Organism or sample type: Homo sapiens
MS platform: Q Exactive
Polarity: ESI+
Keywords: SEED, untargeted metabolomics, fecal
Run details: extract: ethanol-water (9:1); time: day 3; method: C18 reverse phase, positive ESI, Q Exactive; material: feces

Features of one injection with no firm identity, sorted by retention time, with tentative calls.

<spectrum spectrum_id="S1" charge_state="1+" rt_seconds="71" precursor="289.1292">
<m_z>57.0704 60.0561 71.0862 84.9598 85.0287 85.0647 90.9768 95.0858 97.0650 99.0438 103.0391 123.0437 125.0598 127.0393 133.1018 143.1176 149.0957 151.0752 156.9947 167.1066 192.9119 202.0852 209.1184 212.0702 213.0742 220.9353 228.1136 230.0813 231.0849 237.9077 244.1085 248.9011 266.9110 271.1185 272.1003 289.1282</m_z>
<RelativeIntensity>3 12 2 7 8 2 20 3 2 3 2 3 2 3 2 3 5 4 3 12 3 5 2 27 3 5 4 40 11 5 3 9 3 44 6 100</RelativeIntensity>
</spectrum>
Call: Likely formula C14H16N4O3 ([M+H]+, ion C14H17N4O3+). (p = 0.78).
Peak assignments: m/z 289.1282 C14H17N4O3+ precursor; m/z 271.1185 C14H15N4O2+ (H2O lost); m/z 244.1085 C13H14N3O2+ (CH3NO lost); m/z 230.0813 C13H12NO3+ (CH5N3 lost); m/z 228.1136 C13H14N3O+ (CH3NO2 lost); m/z 212.0702 C13H10NO2+ (CH7N3O lost); m/z 167.1066 C10H15O2+; m/z 151.0752 C9H11O2+; m/z 149.0957 C10H13O+; m/z 133.1018 C10H13+; m/z 127.0393 C6H7O3+; m/z 125.0598 C7H9O2+; m/z 123.0437 C7H7O2+; m/z 103.0391 C4H7O3+; m/z 99.0438 C5H7O2+; m/z 97.0650 C6H9O+; m/z 95.0858 C7H11+; m/z 85.0647 C5H9O+; m/z 85.0287 C4H5O2+; m/z 71.0862 C5H11+; m/z 57.0704 C4H9+

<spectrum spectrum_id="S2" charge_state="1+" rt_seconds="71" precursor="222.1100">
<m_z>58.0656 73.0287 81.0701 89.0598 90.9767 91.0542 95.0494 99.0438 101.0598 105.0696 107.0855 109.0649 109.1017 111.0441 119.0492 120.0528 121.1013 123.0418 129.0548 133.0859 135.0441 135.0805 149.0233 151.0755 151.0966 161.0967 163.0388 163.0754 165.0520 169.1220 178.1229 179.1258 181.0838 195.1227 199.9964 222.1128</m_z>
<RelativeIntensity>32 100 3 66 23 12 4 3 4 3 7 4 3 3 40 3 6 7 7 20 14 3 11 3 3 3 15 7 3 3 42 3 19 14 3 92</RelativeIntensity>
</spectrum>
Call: Likely formula C12H15NO3 ([M+H]+, ion C12H16NO3+). (p = 0.86).
Peak assignments: m/z 222.1128 C12H16NO3+ precursor; m/z 178.1229 C11H16NO+ (CO2 lost); m/z 163.0754 C10H11O2+ (C2H5NO lost); m/z 163.0388 C9H7O3+ (C3H9N lost); m/z 149.0233 C8H5O3+ (C4H11N lost); m/z 135.0441 C8H7O2+ (C4H9NO lost); m/z 129.0548 C6H9O3+ (C6H7N lost); m/z 121.1013 C9H13+; m/z 119.0492 C8H7O+; m/z 107.0855 C8H11+; m/z 91.0542 C7H7+; m/z 73.0287 C3H5O2+; m/z 58.0656 C3H8N+

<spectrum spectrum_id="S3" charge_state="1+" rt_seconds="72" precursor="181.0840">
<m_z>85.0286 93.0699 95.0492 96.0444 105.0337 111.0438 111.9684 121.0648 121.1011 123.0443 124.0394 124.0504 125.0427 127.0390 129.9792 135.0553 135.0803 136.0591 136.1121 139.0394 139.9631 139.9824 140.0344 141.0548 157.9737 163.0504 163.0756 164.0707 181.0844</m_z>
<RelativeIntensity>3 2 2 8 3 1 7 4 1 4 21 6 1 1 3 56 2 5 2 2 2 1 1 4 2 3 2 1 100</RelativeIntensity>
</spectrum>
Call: Ion formula probably C8H14NaO3+. This scan alone may not settle the call.

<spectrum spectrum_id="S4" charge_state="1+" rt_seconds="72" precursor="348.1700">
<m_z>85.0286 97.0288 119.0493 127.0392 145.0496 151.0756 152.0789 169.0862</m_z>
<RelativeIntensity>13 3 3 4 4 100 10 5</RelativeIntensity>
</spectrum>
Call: Low-mass fragments fit 85.0286 C4H5O2+. No formula scored well. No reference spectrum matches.

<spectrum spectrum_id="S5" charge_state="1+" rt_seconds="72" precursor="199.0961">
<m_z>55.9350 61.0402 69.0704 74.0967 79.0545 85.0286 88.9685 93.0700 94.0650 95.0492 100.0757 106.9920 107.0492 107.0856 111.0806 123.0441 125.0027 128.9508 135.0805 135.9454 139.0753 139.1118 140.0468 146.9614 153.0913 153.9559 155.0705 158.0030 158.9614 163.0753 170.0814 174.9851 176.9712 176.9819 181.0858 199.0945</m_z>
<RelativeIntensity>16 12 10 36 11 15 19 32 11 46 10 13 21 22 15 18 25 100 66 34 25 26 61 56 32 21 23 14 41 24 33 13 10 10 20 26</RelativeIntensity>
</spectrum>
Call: Likely formula C10H14O4 ([M+H]+, ion C10H15O4+). This scan alone may not settle the call. (p = 0.89).
Peak assignments: m/z 199.0945 C10H15O4+ precursor; m/z 181.0858 C10H13O3+ (H2O lost); m/z 163.0753 C10H11O2+ (2 H2O lost); m/z 155.0705 C8H11O3+ (C2H4O lost); m/z 153.0913 C9H13O2+ (CH2O2 lost); m/z 140.0468 C7H8O3+•; m/z 139.0753 C8H11O2+ (C2H4O2 lost); m/z 135.0805 C9H11O+ (CH2O2 + H2O lost); m/z 123.0441 C7H7O2+ (C3H8O2 lost); m/z 111.0806 C7H11O+ (C3H4O3 lost); m/z 107.0856 C8H11+ (C2H4O4 lost); m/z 107.0492 C7H7O+ (C3H8O3 lost); m/z 95.0492 C6H7O+; m/z 93.0700 C7H9+; m/z 85.0286 C4H5O2+; m/z 79.0545 C6H7+; m/z 69.0704 C5H9+
Candidates for C10H14O4 [M+H]+, with the chance of each: 1-(2-methyl-5-oxooxolan-2-yl)pentane-1,4-dione, CC(=O)CCC(=O)C1(C)CCC(=O)O1 0.32; 2-(3-carboxy-2-hydroxypropyl)-3-methyl-2-cyclopentenone, CC1=C(CC(O)CC(=O)O)C(=O)CC1 0.05; Stagonolide d, CC1OC(=O)CCC(O)C=CC2OC12 0.04; not listed 0.59

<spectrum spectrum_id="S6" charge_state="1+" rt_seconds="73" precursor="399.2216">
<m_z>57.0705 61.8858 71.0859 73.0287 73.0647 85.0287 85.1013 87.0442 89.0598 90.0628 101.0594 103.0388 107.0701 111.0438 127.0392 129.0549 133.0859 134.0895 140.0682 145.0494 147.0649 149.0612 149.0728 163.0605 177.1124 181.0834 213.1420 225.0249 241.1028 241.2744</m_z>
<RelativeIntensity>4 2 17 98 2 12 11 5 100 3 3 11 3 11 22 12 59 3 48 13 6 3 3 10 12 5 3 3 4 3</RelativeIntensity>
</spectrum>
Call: Likely formula C17H34O10 ([M+H]+, ion C17H35O10+). This scan alone may not settle the call. (p = 0.84).
Peak assignments: m/z 177.1124 C8H17O4+; m/z 163.0605 C6H11O5+; m/z 147.0649 C6H11O4+; m/z 145.0494 C6H9O4+; m/z 133.0859 C6H13O3+; m/z 129.0549 C6H9O3+; m/z 127.0392 C6H7O3+; m/z 111.0438 C6H7O2+; m/z 103.0388 C4H7O3+; m/z 89.0598 C4H9O2+; m/z 87.0442 C4H7O2+; m/z 85.1013 C6H13+; m/z 85.0287 C4H5O2+; m/z 73.0287 C3H5O2+; m/z 71.0859 C5H11+
Candidates for C17H34O10 [M+H]+, with the chance of each: O=COCCOCCOCCOCCOCCOCCOCCOCCO (in silico) 0.13; O=C(O)CCOCCOCCOCCOCCOCCOCCOCCO 0.12; not listed 0.75

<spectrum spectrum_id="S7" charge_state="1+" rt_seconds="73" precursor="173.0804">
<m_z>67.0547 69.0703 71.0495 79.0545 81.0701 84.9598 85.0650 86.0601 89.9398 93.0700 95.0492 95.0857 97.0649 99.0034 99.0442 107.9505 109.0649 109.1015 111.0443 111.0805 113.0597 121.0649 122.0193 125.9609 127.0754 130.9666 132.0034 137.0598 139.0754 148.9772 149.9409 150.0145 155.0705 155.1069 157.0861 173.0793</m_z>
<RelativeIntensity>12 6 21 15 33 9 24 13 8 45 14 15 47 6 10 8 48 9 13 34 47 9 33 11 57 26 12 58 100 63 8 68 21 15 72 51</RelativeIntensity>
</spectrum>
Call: Neutral losses: 2 H2O to 137.0598, CH2O2 to 127.0754, C2H4O2 to 113.0597, CH2O2 + H2O to 109.0649. Low-mass fragments fit 95.0857 C7H11+, 93.0700 C7H9+, 81.0701 C6H9+, 79.0545 C6H7+, 69.0703 C5H9+, 67.0547 C5H7+. No formula scored well. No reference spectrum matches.

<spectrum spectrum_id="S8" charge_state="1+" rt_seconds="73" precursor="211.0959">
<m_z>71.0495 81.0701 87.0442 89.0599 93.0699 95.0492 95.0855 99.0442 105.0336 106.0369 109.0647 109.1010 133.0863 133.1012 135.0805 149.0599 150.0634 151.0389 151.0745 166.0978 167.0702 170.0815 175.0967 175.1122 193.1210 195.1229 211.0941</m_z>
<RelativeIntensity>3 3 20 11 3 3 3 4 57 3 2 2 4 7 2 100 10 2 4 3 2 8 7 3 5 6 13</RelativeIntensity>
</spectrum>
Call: Ion formula probably C11H15O4+. This scan alone may not settle the call. (p = 0.68).
Peak assignments: m/z 149.0599 C9H9O2+ (C2H6O2 lost); m/z 133.1012 C10H13+ (CH2O4 lost); m/z 105.0336 C7H5O+; m/z 99.0442 C5H7O2+; m/z 89.0599 C4H9O2+; m/z 87.0442 C4H7O2+
Candidates for C11H14O4 [M+H]+, with the chance of each: 2-(2-Hydroxyethoxy)ethyl benzoate, O=C(OCCOCCO)c1ccccc1 0.43; not listed 0.57

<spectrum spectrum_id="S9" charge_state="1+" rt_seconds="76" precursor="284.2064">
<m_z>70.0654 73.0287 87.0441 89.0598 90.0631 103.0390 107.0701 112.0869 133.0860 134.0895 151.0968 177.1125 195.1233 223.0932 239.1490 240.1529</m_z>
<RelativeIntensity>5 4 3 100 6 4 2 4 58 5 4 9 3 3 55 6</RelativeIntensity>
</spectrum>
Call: [M+NH4]+ of C12H26O6; best candidate, uncertain: 3,6,9,12,15-Pentaoxaheptadecan-1-ol, CCOCCOCCOCCOCCOCCO. (p = 0.55).
Peak assignments: m/z 239.1490 C10H23O6+ (C2H7N lost); m/z 133.0860 C6H13O3+; m/z 89.0598 C4H9O2+; m/z 73.0287 C3H5O2+
Candidates for C12H26O6 [M+NH4]+, with the chance of each: 3,6,9,12,15-Pentaoxaheptadecan-1-ol, CCOCCOCCOCCOCCOCCO 0.55; not listed 0.45

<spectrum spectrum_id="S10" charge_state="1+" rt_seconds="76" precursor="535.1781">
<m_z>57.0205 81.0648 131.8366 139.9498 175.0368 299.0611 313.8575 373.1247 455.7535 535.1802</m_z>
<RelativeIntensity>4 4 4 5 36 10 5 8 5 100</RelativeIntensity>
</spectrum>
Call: Ion formula probably C24H32NaO12+. This scan alone may not settle the call. (p = 0.76).
Peak assignments: m/z 535.1802 C24H32NaO12+ precursor; m/z 373.1247 C18H22NaO7+; m/z 175.0368 C8H8NaO3+

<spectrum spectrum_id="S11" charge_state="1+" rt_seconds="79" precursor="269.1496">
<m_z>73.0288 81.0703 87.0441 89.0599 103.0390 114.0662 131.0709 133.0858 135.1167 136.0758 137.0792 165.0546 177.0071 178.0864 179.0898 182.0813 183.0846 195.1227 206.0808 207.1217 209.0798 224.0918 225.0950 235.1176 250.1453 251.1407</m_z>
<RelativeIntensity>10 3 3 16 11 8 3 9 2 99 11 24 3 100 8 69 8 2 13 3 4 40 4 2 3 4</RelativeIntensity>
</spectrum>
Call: [M+NH4]+ of C13H17NO4; best candidate, uncertain: Tyr-C4:0, CCCC(=O)NC(Cc1ccc(O)cc1)C(=O)O. (p = 0.66).
Peak assignments: m/z 251.1407 C13H19N2O3+ (H2O lost); m/z 224.0918 C11H14NO4+ (C2H7N lost); m/z 209.0798 C11H13O4+ (C2H8N2 lost); m/z 206.0808 C11H12NO3+ (C2H9NO lost); m/z 182.0813 C9H12NO3+ (C4H9NO lost); m/z 178.0864 C10H12NO2+ (C3H9NO2 lost); m/z 165.0546 C9H9O3+; m/z 136.0758 C8H10NO+; m/z 133.0858 C6H13O3+; m/z 103.0390 C4H7O3+; m/z 89.0599 C4H9O2+; m/z 73.0288 C3H5O2+
Candidates for C13H17NO4 [M+NH4]+, with the chance of each: Tyr-C4:0, CCCC(=O)NC(Cc1ccc(O)cc1)C(=O)O 0.66; CCOC(=O)C(Cc1ccc(O)cc1)NC(C)=O 0.09; not listed 0.25

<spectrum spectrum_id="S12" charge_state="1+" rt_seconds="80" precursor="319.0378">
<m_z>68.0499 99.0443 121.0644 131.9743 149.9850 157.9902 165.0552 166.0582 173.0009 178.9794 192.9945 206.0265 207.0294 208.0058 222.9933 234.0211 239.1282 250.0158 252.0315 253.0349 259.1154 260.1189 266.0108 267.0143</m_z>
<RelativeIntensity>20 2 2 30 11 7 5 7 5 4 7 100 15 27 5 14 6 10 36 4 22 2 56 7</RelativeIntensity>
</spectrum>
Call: Low-mass fragments fit 68.0499 C4H6N+. Ranked ion formulas (unconfirmed): C14H11N2O5S+ (88% of fragment height). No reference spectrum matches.

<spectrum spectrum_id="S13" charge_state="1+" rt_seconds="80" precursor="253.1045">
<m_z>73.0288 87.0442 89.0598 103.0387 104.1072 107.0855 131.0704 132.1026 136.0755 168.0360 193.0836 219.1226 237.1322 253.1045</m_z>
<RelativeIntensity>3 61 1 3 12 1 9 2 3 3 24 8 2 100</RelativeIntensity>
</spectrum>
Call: Ion formula probably C11H18NaO5+. (p = 0.51).
Peak assignments: m/z 253.1045 C11H18NaO5+ precursor; m/z 193.0836 C9H14NaO3+ (C2H4O2 lost); m/z 131.0704 C6H11O3+; m/z 103.0387 C4H7O3+; m/z 87.0442 C4H7O2+; m/z 73.0288 C3H5O2+

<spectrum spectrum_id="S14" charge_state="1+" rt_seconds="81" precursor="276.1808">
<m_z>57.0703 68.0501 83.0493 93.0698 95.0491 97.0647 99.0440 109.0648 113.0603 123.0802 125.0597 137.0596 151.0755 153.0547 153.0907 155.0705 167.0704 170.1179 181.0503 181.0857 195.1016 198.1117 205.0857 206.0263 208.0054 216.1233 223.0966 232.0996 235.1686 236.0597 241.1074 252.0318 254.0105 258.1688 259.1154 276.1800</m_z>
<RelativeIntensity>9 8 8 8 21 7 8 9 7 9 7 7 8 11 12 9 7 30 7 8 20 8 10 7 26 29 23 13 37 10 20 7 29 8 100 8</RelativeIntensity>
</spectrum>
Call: Ion formula probably C13H26NO5+. Another ion of the same compound would help confirm this. Much of the strong signal is not assigned to this ion.

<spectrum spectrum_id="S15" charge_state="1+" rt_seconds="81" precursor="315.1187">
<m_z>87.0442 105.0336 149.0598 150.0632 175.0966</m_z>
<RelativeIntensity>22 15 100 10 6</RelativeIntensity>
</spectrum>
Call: Low-mass fragments fit 87.0442 C4H7O2+. Ranked ion formulas (unconfirmed): C13H19N2O7+ (96% of fragment height). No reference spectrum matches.

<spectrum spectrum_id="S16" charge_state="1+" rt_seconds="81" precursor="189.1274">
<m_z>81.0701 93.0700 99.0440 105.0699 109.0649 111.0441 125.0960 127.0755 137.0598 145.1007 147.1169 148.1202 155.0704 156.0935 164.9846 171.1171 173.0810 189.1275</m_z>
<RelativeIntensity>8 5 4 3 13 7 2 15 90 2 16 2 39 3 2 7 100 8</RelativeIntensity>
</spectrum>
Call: Ion formula probably C13H17O+. Much of the strong signal is not assigned to this ion.
